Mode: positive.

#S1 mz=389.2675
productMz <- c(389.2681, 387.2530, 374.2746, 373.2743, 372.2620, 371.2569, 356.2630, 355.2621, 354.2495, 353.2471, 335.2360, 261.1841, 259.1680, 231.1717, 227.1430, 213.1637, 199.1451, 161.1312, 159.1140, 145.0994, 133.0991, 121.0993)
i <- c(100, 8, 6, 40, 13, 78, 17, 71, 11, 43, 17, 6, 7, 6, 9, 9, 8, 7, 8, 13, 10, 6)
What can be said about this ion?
Ion formula C24H37O4+; adduct and structure open. Elutes at 4.9 min.

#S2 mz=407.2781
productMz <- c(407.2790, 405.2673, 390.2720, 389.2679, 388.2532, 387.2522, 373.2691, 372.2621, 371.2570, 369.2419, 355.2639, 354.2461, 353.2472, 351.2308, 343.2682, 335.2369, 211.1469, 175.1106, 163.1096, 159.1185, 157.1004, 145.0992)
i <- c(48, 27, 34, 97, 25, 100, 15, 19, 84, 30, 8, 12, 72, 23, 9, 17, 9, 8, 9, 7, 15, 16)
ann <- c("precursor", NA, NA, "C24H37O4+", NA, NA, NA, NA, "C24H35O3+", NA, NA, NA, "C24H33O2+", NA, NA, "C24H31O+", "C16H19+", "C12H15O+", NA, NA, "C12H13+", NA)
Identity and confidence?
Ion formula C24H39O5+; adduct and structure open. Class: Steroids and steroid derivatives. Elutes at 4.9 min.

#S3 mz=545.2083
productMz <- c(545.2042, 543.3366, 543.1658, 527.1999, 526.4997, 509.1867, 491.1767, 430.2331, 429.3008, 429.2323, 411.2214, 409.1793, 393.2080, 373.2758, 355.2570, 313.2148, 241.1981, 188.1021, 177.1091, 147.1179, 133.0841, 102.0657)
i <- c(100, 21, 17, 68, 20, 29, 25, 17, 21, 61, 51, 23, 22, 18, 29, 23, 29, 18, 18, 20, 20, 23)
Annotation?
Precursor loses 2 H2O to 509.1867, 3 H2O to 491.1767. Elutes at 4.8 min.

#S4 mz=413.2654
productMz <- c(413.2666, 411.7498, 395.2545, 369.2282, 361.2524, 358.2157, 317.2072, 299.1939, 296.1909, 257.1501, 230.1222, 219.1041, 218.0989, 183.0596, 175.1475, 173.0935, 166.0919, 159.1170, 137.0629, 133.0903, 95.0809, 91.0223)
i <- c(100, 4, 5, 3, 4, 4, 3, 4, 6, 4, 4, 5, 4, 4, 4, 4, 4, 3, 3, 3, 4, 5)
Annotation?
Ion formula probably C24H38NaO4+. Elutes at 4.8 min.

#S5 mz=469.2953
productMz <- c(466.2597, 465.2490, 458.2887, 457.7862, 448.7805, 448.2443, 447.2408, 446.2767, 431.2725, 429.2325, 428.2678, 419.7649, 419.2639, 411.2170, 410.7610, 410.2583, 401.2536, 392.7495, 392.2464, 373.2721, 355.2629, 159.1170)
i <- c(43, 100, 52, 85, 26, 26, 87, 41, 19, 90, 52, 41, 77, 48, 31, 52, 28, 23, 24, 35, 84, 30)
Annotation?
No annotation. Elutes at 5.1 min.

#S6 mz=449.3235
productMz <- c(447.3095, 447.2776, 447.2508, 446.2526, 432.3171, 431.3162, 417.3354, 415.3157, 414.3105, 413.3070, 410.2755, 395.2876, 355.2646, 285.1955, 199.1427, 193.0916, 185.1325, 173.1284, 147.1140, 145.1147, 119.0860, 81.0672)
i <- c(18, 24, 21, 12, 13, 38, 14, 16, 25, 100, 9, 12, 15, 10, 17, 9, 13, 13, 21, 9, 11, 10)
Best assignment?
Ion formula C27H45O5+; adduct and structure open. A better scan would help confirm this. Elutes at 5.0 min.

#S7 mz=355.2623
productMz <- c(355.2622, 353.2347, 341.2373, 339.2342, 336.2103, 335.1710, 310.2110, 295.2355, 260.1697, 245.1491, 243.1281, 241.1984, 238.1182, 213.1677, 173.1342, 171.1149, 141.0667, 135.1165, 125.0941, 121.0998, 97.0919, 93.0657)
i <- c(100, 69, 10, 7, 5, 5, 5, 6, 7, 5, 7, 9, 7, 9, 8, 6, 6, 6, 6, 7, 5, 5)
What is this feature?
Ion formula probably C24H35O2+. Elutes at 4.9 min.

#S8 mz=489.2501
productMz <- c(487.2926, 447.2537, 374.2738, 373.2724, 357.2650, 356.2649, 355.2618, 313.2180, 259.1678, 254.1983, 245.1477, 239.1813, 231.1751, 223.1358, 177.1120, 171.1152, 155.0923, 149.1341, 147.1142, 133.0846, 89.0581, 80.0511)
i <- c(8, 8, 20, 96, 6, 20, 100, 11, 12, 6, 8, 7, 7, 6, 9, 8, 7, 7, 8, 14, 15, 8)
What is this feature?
C24H41O8S+; most likely C24H40O8S as [M+H]+. No structure assigned. Much of the strong signal is not assigned to this ion. Elutes at 4.9 min.

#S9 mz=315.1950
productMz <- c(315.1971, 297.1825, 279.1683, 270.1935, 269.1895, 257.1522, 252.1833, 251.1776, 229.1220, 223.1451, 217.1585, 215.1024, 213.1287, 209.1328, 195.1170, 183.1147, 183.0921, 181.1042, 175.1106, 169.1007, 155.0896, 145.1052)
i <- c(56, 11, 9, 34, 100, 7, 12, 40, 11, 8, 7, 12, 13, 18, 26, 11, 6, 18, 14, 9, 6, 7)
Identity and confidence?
Precursor loses H2O to 297.1825, CH2O2 to 269.1895, CH2O2 + H2O to 251.1776. Small ions: 169.1007 C13H13+. Elutes at 5.2 min.

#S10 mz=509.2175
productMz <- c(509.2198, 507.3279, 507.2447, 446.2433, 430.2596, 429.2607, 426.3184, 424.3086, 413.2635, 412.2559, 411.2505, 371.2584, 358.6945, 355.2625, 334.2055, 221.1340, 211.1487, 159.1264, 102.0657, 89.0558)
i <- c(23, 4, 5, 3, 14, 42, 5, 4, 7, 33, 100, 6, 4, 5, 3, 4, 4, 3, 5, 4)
ann <- c("precursor", NA, NA, NA, NA, "C24H38NaO5+", NA, NA, "C24H38NaO4+", NA, "C24H36NaO4+", NA, NA, NA, NA, "C14H21S+", NA, NA, NA, NA)
What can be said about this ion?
C24H38NaO8S+; most likely C24H38O8S as [M+Na]+. No structure assigned. A better scan would help confirm this. Elutes at 4.7 min.

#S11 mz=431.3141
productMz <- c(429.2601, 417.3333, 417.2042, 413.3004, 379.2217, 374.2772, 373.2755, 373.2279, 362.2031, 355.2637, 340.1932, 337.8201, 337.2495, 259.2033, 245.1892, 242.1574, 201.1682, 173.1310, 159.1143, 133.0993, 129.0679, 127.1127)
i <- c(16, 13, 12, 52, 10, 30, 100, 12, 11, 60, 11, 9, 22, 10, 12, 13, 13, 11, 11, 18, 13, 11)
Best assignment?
Ion formula probably C27H43O4+. Elutes at 5.1 min.

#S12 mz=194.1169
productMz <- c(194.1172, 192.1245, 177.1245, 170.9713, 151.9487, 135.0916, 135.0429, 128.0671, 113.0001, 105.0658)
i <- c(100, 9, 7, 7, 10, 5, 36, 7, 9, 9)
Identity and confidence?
Ion formula C11H16NO2+; adduct and structure open. Elutes at 5.0 min.

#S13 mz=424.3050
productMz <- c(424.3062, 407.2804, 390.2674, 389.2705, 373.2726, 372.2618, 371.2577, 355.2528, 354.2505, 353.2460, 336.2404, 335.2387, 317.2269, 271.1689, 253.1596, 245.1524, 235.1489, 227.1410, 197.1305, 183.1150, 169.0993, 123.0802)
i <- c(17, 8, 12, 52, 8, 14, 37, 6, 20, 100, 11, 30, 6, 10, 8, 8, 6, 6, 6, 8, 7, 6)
ann <- c("precursor", NA, NA, NA, NA, NA, "C24H35O3+", NA, NA, "C24H33O2+", NA, NA, NA, NA, NA, NA, NA, "C16H19O+", "C15H17+", "C14H15+", "C13H13+", "C8H11O+")
Annotation?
[M+NH4]+ of C24H38O5; best candidate, uncertain: 7-Ketodeoxycholic acid, CC(CCC(=O)O)C1CCC2C3C(=O)CC4CC(O)CCC4(C)C3CC(O)C12C. Class: Steroids and steroid derivatives. Elutes at 5.2 min.
Ranked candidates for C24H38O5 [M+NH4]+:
7-Ketodeoxycholic acid, CC(CCC(=O)O)C1CCC2C3C(=O)CC4CC(O)CCC4(C)C3CC(O)C12C (65%)
none of these (35%)

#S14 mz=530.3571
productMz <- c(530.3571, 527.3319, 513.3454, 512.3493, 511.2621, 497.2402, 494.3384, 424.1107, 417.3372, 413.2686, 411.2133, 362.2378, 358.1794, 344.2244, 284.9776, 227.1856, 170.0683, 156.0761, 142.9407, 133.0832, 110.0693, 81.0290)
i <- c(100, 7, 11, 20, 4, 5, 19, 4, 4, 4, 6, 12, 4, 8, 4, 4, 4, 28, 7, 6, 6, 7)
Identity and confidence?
[M+H]+ of C30H47N3O5; a weak lead is His-CDCA, CC(CCC(=O)NC(Cc1cnc[nH]1)C(=O)O)C1CCC2C3C(O)CC4CC(O)CCC4(C)C3CCC12C or something close to it. Elutes at 5.0 min.

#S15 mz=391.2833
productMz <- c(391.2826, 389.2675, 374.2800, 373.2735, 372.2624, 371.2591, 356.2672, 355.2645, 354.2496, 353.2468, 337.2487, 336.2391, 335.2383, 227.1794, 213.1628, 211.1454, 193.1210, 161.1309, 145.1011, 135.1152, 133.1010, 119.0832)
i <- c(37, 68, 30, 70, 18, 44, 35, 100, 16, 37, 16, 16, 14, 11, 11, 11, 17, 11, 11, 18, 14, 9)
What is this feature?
Ion formula C24H39O4+; adduct and structure open. Elutes at 4.9 min.

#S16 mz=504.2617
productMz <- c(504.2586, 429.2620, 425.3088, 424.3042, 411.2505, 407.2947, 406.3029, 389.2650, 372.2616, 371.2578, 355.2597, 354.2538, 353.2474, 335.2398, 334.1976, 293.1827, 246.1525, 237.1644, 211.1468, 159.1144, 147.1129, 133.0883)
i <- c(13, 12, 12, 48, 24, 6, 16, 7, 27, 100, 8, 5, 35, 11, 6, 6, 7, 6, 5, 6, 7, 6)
ann <- c("precursor", "C23H41O5S+", NA, "C24H42NO5+", NA, NA, NA, NA, NA, "C21H39O3S+", NA, NA, "C21H37O2S+", NA, "C19H28NO4+", NA, NA, "C15H25S+", "C16H19+", NA, NA, NA)
Identity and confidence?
Ion formula probably C24H42NO8S+. A better scan would help confirm this. Elutes at 4.7 min.

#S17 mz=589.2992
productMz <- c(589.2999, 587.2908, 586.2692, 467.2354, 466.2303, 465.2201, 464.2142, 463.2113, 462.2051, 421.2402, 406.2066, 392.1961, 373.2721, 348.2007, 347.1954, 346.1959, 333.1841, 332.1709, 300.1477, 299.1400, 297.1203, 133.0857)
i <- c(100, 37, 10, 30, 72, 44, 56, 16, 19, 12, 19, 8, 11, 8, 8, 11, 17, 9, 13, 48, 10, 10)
ann <- c("precursor", NA, NA, NA, "C26H32N3O5+", NA, "C26H30N3O5+", NA, "C31H28NO3+", "C21H33N4O5+", "C21H30N2O6+•", NA, NA, "C19H28N2O4+•", "C19H27N2O4+", "C15H28N3O6+", "C23H25O2+", "C18H24N2O4+•", "C20H18N3+", NA, "C17H17N2O3+", NA)
Best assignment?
C33H41N4O6+; most likely C33H40N4O6 as [M+H]+. No structure assigned. Class: Tetrapyrroles and derivatives. A better scan would help confirm this. Elutes at 4.9 min.

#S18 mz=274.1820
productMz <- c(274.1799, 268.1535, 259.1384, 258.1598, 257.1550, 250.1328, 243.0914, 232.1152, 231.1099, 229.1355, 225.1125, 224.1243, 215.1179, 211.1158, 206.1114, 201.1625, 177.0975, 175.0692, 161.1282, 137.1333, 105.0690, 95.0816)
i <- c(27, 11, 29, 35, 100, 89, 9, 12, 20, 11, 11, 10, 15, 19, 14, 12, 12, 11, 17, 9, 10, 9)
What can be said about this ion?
Precursor loses NH3 to 257.1550. Elutes at 5.0 min.

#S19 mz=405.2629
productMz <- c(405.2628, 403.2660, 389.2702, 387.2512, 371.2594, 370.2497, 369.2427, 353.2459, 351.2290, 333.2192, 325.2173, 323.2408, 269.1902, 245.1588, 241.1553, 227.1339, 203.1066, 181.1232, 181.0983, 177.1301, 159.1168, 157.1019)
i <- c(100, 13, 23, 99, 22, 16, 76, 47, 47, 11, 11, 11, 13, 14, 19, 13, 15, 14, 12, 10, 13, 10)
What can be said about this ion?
C24H37O5+; most likely C24H36O5 as [M+H]+. No structure assigned. Elutes at 5.0 min.

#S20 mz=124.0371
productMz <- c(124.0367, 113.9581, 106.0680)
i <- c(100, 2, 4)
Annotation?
Ion formula probably C4H7NNaO2+. A better scan would help confirm this. Elutes at 4.9 min.

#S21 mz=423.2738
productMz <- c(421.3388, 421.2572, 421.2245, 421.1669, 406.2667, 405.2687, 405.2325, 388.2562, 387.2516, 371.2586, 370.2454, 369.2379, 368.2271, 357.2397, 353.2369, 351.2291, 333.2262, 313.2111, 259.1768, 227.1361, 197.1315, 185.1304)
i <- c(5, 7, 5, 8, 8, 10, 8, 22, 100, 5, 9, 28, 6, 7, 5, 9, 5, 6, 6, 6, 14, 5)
ann <- c(NA, NA, NA, NA, NA, NA, NA, NA, "C24H35O4+", NA, NA, NA, NA, "C23H33O3+", NA, "C24H31O2+", "C17H33O6+", NA, NA, NA, "C15H17+", "C14H17+")
Annotation?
C24H39O6+; most likely C24H38O6 as [M+H]+. No structure assigned. Class: Steroids and steroid derivatives. Elutes at 5.0 min.
Ranked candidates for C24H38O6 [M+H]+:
CC(CCC(=O)O)C1CCC2C3C(O)CC4CC(O)CCC4(C)C3C(=O)C(O)C12C (7%)
CC(CCC(=O)O)C1CCC2C3C(=O)C(O)C4CC(O)CCC4(C)C3CC(O)C12C (6%)
none of these (87%)

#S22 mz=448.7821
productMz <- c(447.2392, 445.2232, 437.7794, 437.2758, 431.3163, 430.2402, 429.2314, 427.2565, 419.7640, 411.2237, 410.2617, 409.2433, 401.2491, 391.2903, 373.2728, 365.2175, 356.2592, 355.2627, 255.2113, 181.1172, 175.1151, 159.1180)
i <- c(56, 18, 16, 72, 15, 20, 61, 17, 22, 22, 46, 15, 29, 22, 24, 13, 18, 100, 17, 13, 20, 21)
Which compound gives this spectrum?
Unassigned. Elutes at 5.2 min.

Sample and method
Source: Mus musculus
Acquired on: maXis
Run details: antibiotics: none; health: NASH, HCC, no IgA; time: 11 months; strain: C57Bl/6; extract: ethanol-water (9:1); treatment: high-fat diet; method: reverse phase C18, ESI positive, maXis Impact HD; material: feces; genotype: Iga knockout
Study: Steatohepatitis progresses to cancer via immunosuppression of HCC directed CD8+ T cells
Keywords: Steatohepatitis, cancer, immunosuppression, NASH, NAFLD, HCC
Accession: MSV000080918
